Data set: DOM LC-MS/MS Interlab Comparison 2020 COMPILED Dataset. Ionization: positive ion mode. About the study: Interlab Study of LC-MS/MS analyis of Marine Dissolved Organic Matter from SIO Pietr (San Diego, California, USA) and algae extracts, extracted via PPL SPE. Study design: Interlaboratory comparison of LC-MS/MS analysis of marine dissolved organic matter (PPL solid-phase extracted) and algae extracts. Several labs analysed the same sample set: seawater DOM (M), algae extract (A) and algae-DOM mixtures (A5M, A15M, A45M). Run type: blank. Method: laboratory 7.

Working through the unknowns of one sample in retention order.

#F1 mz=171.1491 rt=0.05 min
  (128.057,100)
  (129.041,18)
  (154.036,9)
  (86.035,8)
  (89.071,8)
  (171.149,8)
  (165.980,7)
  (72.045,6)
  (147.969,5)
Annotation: Tentative composition C9H19N2O+. Some main peaks are unassigned, so the spectrum may be mixed.

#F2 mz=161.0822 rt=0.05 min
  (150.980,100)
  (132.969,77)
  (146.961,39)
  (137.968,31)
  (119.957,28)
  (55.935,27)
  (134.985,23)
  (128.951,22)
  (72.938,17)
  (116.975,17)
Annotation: Likely inorganic or metal-containing ion. (p = 0.80)

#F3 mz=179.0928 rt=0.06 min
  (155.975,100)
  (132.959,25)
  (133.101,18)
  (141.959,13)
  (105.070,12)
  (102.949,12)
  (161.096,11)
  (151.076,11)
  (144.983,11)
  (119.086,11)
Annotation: By mass alone: 133.101 C10H13+, 119.086 C9H11+, 105.070 C8H9+.

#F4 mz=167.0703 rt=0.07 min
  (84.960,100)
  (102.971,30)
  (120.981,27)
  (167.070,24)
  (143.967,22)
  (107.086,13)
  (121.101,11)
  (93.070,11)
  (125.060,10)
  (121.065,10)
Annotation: C9H11O3+; most likely C9H10O3 as [M+H]+. No structure assigned. Some main peaks are unassigned, so the spectrum may be mixed.

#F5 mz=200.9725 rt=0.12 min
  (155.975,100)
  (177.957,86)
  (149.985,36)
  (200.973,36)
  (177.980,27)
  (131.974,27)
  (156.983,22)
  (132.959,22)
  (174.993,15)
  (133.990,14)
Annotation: Likely inorganic or metal-containing ion. (p = 0.80)

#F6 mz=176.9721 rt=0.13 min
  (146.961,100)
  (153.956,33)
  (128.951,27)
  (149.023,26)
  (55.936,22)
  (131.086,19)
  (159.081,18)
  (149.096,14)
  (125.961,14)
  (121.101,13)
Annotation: Likely inorganic or metal-containing ion. (p = 0.80)

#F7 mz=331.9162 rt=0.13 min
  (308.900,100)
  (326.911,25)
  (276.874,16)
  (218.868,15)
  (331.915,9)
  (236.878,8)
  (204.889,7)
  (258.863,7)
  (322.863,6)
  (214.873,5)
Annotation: Likely inorganic or metal-containing ion. (p = 0.80)

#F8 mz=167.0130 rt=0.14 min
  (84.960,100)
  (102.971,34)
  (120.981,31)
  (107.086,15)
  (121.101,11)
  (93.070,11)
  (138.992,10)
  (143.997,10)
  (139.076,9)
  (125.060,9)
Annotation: Likely inorganic or metal-containing ion. This scan alone may not settle the call. (p = 0.78)
